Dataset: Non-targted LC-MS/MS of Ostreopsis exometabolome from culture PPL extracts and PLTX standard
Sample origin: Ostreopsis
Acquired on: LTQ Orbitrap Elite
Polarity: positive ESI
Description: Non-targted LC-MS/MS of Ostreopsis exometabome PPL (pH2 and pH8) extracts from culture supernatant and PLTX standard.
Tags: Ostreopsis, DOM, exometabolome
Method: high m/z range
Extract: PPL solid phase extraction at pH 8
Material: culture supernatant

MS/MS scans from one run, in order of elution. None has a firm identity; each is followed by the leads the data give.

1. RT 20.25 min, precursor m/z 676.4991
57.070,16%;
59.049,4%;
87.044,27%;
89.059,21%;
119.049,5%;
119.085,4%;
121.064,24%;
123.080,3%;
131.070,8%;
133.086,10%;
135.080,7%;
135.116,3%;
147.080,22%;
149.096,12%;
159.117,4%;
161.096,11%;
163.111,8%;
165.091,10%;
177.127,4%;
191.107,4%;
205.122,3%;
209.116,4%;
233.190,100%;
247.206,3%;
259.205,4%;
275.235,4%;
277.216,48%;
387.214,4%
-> Ion C36H70NO10+, likely [M+NH4]+ of C36H66O10; structure open.
Candidates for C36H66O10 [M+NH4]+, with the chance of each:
  0.07 CCCCCCCCCCCCc1ccc(OCCOCCOCCOCCOCCOCCOCCOCCOCCO)cc1
  0.05 CCCCOCCOCCOCCOCCOCCOCCOCCOCCOCCOc1ccc(C(C)(C)CC(C)(C)C)cc1 (in silico)
  0.04 CCCCCCCCc1ccc(OCCOCCOCCOCCOCCOCCOCCOCCOCCOCCCC)cc1
  0.84 none of these
Peaks:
  57.070 C4H9+
  87.044 C4H7O2+
  119.049 C8H7O+
  121.064 C8H9O+
  131.070 C6H11O3+
  135.080 C9H11O+
  147.080 C10H11O+
  149.096 C10H13O+
  161.096 C11H13O+
  163.111 C11H15O+
  165.091 C10H13O2+
  209.116 C12H17O3+
  233.190 C16H25O+
  259.205 C18H27O+
  277.216 C18H29O2+

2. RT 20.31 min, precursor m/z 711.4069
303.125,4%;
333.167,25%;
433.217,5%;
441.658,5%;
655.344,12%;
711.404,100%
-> Ion formula probably C39H60NaO10+.
Peaks:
  333.167 C17H26NaO5+
  433.217 C22H34NaO7+
  655.344 C35H52NaO10+ loss of C4H8
  711.404 C39H60NaO10+ precursor

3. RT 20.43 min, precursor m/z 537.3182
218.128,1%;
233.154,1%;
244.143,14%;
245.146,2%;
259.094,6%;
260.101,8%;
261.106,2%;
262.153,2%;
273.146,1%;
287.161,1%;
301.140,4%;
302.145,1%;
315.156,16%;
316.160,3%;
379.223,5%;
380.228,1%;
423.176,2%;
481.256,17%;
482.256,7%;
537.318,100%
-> Ion C31H46NaO6+, likely [M+Na]+ of C31H46O6; structure open. Likely class: Benzene and substituted derivatives.
Peaks:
  233.154 C15H21O2+
  244.143 C14H21NaO2+•
  259.094 C13H16NaO4+
  260.101 C13H17NaO4+•
  287.161 C16H24NaO3+
  301.140 C16H22NaO4+
  315.156 C17H24NaO4+
  379.223 C23H32NaO3+ loss of C8H14O3
  423.176 C23H28NaO6+ loss of C8H18
  481.256 C27H38NaO6+ loss of C4H8
  537.318 C31H46NaO6+ precursor

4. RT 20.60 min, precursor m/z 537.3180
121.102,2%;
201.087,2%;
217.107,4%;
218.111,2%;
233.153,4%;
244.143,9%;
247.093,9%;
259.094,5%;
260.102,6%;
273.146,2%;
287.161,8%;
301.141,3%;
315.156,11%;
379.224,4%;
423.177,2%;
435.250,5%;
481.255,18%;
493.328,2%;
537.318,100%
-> Ion C31H46NaO6+, likely [M+Na]+ of C31H46O6; structure open. Likely class: Benzene and substituted derivatives.
Peaks:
  121.102 C9H13+
  217.107 C10H17O5+
  233.153 C15H21O2+
  244.143 C14H21NaO2+•
  247.093 C12H16NaO4+
  259.094 C13H16NaO4+
  260.102 C13H17NaO4+•
  273.146 C15H22NaO3+
  287.161 C16H24NaO3+
  301.141 C16H22NaO4+
  315.156 C17H24NaO4+
  423.177 C23H28NaO6+ loss of C8H18
  435.250 C26H36NaO4+ loss of C5H10O2
  481.255 C27H38NaO6+ loss of C4H8
  493.328 C30H46NaO4+ loss of CO2
  537.318 C31H46NaO6+ precursor

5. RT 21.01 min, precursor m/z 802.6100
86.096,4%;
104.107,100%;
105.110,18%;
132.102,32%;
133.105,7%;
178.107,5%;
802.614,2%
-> Low-mass fragments fit 132.102 C6H14NO2+, 104.107 C5H14NO+.

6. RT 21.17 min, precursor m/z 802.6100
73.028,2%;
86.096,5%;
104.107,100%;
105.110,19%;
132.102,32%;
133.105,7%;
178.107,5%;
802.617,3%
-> Low-mass fragments fit 132.102 C6H14NO2+, 104.107 C5H14NO+.

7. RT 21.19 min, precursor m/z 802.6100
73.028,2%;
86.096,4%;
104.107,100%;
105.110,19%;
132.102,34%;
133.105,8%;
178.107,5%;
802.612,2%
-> Low-mass fragments fit 132.102 C6H14NO2+, 104.107 C5H14NO+.

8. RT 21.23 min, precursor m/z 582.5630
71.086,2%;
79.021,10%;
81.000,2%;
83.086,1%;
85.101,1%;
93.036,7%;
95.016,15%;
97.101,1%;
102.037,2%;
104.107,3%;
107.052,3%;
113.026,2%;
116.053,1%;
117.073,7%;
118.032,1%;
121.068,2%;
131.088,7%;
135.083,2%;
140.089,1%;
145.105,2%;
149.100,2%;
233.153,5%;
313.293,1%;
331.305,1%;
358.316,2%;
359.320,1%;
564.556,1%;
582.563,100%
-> Low-mass fragments fit 104.107 C5H14NO+, 97.101 C7H13+, 85.101 C6H13+, 83.086 C6H11+, 71.086 C5H11+.
